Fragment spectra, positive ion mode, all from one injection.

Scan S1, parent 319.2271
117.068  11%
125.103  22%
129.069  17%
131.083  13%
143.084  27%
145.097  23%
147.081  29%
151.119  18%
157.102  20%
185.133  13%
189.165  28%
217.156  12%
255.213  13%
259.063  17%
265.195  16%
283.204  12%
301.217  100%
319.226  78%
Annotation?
Ion formula C20H31O3+; adduct and structure open. Retention 8.5 min.

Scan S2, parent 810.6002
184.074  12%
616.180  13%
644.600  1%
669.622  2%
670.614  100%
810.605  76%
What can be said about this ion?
Likely formula C46H84NO8P ([M+H]+, ion C46H85NO8P+). Retention 8.4 min.
Peak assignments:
  m/z 810.605 C46H85NO8P+ precursor
  m/z 670.614 C44H80NO3+
  m/z 184.074 C5H15NO4P+

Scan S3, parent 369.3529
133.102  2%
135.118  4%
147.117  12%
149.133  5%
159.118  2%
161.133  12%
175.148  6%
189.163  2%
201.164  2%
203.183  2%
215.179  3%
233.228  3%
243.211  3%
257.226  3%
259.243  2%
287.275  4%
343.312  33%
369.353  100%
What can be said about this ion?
Ion formula C27H45+; adduct and structure open. Retention 8.4 min.
Peak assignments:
  m/z 369.353 C27H45+ precursor
  m/z 287.275 C21H35+ (loss of C6H10)
  m/z 259.243 C19H31+
  m/z 257.226 C19H29+
  m/z 243.211 C18H27+
  m/z 233.228 C17H29+
  m/z 215.179 C16H23+
  m/z 201.164 C15H21+
  m/z 175.148 C13H19+
  m/z 161.133 C12H17+
  m/z 159.118 C12H15+
  m/z 149.133 C11H17+
  m/z 147.117 C11H15+
  m/z 135.118 C10H15+
  m/z 133.102 C10H13+

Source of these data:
Source: Mus musculus
Treatment: control diet (maternal)
Material: plasma
Time: 10.4 months of age
Method: QTOF positive mode
Project: Metabolomics Workbench ST000779 - GNPS - Lipidomics pilot project for mice exposure to bisphenol A and high fat diets
Accession: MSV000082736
